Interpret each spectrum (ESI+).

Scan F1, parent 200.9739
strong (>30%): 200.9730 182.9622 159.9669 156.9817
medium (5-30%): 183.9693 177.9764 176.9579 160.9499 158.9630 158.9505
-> Precursor loses H2O to 182.9622, C2H2O to 158.9630. No formula scored well. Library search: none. tR 0.8 min.

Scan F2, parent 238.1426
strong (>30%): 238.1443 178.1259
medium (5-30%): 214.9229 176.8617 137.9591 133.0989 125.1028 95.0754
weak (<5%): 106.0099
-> Best ion formula, uncertain: C13H20NO3+. A better scan would help confirm this. Much of the strong signal is not assigned to this ion. tR 4.4 min.

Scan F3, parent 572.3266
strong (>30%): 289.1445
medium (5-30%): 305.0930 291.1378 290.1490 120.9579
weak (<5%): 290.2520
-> Candidate ion formulas, none certain: C29H50NO8S+, score 0.17. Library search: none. tR 5.6 min.

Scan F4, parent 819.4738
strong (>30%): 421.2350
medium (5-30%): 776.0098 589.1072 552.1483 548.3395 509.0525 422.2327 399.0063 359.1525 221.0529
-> [2M+Na]+ of C18H39O7P; probably Tri(butoxyethyl)phosphate, CCCCOCCOP(=O)(OCCOCCCC)OCCOCCCC or a near isomer. This ion alone may not settle the call. tR 6.1 min.

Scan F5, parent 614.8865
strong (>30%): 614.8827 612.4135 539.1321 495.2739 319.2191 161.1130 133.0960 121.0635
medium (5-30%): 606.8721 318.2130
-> Low-mass fragments fit 133.0960 C5H13N2O2+. No formula scored well. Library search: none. tR 6.3 min.

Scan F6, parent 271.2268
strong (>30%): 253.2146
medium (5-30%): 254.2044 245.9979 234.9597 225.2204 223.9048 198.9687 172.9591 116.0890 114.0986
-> Best ion formula, uncertain: C16H31O3+. Much of the strong signal is not assigned to this ion. tR 6.4 min.

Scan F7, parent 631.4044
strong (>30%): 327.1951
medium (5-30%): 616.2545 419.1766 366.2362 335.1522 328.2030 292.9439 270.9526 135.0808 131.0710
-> Low-mass fragments fit 135.0808 C9H11O+, 131.0710 C6H11O3+. No formula scored well. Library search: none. tR 6.5 min.

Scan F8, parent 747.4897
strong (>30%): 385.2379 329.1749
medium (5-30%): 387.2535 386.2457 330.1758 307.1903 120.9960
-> Best ion formula, uncertain: C48H59N8+. tR 7.5 min.
Peak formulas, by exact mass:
- m/z 307.1903 C19H23N4+
- m/z 329.1749 C21H21N4+
- m/z 385.2379 C25H29N4+
- m/z 386.2457 C25H30N4+•
- m/z 387.2535 C25H31N4+

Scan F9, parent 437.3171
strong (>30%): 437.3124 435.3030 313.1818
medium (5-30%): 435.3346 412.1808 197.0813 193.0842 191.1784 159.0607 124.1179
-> Best ion formula, uncertain: C28H41N2O2+. Much of the strong signal is not assigned to this ion. tR 8.1 min.

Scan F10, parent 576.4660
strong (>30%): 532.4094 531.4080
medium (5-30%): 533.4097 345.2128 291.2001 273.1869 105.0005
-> Best ion formula, uncertain: C32H66NO5S+. A better scan would help confirm this. tR 9.0 min.
Peak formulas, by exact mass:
- m/z 105.0005 C3H5O2S+
- m/z 273.1869 C15H29O2S+
- m/z 291.2001 C15H31O3S+
- m/z 531.4080 C30H59O5S+ (C2H7N lost)

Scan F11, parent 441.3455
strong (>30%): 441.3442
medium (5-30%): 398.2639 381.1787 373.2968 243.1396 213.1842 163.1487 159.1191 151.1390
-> Best ion formula, uncertain: C24H51NaO3P+. This ion alone may not settle the call. tR 9.3 min.

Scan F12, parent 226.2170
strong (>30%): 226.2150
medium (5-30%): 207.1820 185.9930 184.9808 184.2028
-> Best ion formula, uncertain: C14H28NO+. tR 9.6 min.

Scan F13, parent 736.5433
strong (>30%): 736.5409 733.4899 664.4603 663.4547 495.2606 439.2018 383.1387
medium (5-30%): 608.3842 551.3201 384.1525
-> Best ion formula, uncertain: C51H71NNaO+. tR 9.9 min.

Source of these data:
Species: Homo sapiens
Acquired on: maXis
Method: C18 reverse phase, ESI positive, maXis
Extract: methanol-water (4:1)
Clinical group: healthy, caries free
Dentition stage: Primary
Material: saliva
Data set: Children Saliva
Tags: Saliva Childhood Caries Health
Repository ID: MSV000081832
